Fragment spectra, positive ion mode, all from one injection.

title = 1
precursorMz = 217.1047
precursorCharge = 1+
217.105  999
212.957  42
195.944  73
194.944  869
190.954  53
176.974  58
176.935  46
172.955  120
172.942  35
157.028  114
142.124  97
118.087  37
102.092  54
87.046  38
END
Likely inorganic or metal-containing ion. This scan alone may not settle the call. Confidence 0.78. It comes off at 0.5 min.

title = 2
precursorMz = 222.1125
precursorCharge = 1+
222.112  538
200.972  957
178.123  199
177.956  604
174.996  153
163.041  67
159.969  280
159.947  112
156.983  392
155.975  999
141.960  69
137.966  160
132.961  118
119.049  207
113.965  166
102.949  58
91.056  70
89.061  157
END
Tentative composition C12H16NO3+. This ion alone may not settle the call. Some main peaks are unassigned, so the spectrum may be mixed. It comes off at 0.7 min.

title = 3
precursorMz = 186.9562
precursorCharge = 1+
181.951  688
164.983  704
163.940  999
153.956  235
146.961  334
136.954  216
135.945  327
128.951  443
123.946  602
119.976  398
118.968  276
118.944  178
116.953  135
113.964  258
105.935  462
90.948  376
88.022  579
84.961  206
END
Likely inorganic or metal-containing ion. Confidence 0.80. It comes off at 0.8 min.

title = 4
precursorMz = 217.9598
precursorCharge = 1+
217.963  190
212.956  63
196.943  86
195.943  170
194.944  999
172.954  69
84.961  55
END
Likely inorganic or metal-containing ion. Confidence 0.80. It comes off at 0.9 min.

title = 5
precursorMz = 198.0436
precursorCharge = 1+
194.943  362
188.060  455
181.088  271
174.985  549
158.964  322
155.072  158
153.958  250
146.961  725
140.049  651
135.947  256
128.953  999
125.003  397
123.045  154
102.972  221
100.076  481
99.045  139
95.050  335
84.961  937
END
Low-mass fragments fit 100.076 C5H10NO+, 95.050 C6H7O+. It comes off at 1.0 min.

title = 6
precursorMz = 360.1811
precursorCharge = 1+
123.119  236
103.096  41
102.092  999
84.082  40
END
Ranked ion formulas (unconfirmed): C20H26NO5+ (score 0.56, explains 41%). Low-mass fragments fit 102.092 C5H12NO+. It comes off at 1.2 min.

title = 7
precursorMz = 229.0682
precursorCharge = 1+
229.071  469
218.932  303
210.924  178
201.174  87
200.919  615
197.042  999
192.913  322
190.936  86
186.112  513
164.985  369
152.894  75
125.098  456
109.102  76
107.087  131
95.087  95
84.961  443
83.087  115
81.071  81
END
Tentative composition C8H14NaO6+. It comes off at 1.5 min.

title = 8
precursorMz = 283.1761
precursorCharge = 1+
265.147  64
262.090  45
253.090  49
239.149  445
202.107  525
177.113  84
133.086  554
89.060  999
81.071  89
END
[M+H]+ of C12H26O7; best candidate, uncertain: Hexaethylene glycol, OCCOCCOCCOCCOCCOCCO. Class: Organooxygen compounds. Confidence 0.66. It comes off at 1.5 min.
Ranked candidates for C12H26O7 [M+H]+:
- Hexaethylene glycol, OCCOCCOCCOCCOCCOCCO (66%)
- other (34%)

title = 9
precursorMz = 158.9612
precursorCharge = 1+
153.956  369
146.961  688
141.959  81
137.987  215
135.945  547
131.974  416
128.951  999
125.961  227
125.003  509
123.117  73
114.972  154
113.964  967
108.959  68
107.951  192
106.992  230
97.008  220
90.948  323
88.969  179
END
Likely inorganic or metal-containing ion. Confidence 0.80. It comes off at 1.5 min.

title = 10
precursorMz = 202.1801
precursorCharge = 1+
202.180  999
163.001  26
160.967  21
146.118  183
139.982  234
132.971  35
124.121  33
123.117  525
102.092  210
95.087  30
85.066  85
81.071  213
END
Composition C11H24NO2+; not identified further. This scan alone may not settle the call. Confidence 0.98. It comes off at 1.6 min.

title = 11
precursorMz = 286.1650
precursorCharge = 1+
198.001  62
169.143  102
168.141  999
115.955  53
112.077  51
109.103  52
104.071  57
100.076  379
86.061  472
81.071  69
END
Low-mass fragments fit 104.071 C4H10NO2+, 100.076 C5H10NO+, 86.061 C4H8NO+. It comes off at 1.7 min.

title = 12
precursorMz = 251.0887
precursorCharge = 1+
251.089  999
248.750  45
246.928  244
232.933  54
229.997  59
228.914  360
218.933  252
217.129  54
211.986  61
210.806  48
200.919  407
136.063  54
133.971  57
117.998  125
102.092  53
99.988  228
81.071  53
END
Tentative composition C11H16NaO5+. This ion alone may not settle the call. Some main peaks are unassigned, so the spectrum may be mixed. It comes off at 1.7 min.

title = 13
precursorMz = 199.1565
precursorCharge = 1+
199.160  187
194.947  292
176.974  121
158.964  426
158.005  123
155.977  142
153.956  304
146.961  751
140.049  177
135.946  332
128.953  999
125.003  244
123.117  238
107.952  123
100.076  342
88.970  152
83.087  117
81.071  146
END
Low-mass fragments fit 123.117 C9H15+, 100.076 C5H10NO+. It comes off at 1.8 min.

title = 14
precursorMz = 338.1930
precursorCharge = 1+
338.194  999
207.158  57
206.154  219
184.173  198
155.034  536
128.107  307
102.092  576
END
Tentative composition C16H29NNaO5+. Confidence 0.64. It comes off at 1.8 min.
Ranked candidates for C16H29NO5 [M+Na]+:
- COC(=O)CCC(=O)OC1CC(C)(C)N(CCO)C(C)(C)C1 (in silico) (12%)
- other (88%)

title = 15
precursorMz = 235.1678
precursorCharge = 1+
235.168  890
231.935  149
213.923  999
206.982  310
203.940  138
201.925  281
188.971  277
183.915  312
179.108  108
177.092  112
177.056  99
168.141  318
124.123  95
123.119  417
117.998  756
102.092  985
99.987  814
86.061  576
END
Low-mass fragments fit 86.061 C4H8NO+. It comes off at 1.9 min.

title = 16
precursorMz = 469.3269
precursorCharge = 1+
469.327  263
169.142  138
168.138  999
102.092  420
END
Ranked ion formulas (unconfirmed): C25H45N2O6+ (score 0.43, explains 53%). Low-mass fragments fit 102.092 C5H12NO+. It comes off at 1.9 min.

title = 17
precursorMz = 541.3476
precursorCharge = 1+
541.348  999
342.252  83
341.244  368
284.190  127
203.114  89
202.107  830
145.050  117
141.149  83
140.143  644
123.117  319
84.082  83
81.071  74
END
Tentative composition C28H49N2O8+. Confidence 0.51. It comes off at 2.0 min.

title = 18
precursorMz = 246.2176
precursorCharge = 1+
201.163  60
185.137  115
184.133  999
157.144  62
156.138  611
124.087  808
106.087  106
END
Ranked ion formulas (unconfirmed): C12H28N3O2+ (score 0.14, explains 42%). Low-mass fragments fit 106.087 C4H12NO2+. It comes off at 2.0 min.

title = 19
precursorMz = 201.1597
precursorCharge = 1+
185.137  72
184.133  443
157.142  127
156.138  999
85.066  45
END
Likely formula C10H20N2O2 ([M+H]+, ion C10H21N2O2+). Confidence 0.75. It comes off at 2.0 min.
Ranked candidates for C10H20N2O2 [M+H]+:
- 3-methyl-2-(pentanoylamino)butanamide, CCCCC(=O)NC(C(N)=O)C(C)C (7%)
- 2-(2,2-dimethylpropanoylamino)-3-methylbutanamide, CC(C)C(NC(=O)C(C)(C)C)C(N)=O (7%)
- 3-methyl-2-(3-methylbutanoylamino)butanamide, CC(C)CC(=O)NC(C(N)=O)C(C)C (4%)
- other (82%)

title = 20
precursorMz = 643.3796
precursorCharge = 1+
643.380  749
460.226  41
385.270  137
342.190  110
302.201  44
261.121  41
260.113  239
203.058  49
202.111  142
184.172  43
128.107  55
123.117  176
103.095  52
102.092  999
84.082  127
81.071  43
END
Low-mass fragments fit 128.107 C7H14NO+, 123.117 C9H15+, 102.092 C5H12NO+. It comes off at 2.0 min.

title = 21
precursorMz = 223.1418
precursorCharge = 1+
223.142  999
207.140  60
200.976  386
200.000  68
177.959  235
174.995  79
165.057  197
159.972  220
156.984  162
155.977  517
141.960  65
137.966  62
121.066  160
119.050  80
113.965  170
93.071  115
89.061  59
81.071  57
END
Composition C10H20N2NaO2+; not identified further. This ion alone may not settle the call. Some main peaks are unassigned, so the spectrum may be mixed. It comes off at 2.0 min.

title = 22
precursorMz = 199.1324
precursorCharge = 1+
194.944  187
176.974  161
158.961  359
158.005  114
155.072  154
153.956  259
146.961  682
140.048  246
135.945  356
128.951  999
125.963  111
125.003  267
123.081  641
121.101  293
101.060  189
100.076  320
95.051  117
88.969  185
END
Likely formula C11H18O3 ([M+H]+, ion C11H19O3+). Some main peaks are unassigned, so the spectrum may be mixed. It comes off at 2.1 min.

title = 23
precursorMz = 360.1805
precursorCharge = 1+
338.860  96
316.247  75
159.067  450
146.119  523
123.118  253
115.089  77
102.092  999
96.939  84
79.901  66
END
Low-mass fragments fit 123.118 C9H15+, 102.092 C5H12NO+. It comes off at 2.1 min.

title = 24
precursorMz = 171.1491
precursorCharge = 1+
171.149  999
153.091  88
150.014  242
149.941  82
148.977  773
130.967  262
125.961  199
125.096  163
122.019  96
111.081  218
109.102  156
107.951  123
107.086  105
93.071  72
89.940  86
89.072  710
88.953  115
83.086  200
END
Tentative composition C9H19N2O+. It comes off at 2.2 min.

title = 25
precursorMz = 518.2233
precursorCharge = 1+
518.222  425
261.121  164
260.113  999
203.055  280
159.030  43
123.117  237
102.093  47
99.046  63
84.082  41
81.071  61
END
Ranked ion formulas (unconfirmed): C23H36NO12+ (score 0.77, explains 70%). Low-mass fragments fit 123.117 C9H15+. It comes off at 2.2 min.

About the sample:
Source given for the study: environmental samples
Mass spectrometer: Q Exactive
Study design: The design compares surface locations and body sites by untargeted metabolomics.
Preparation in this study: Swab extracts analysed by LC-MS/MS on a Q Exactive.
This injection: material: car surface swab; area: Driver
Title: MS Human habitat Group 3
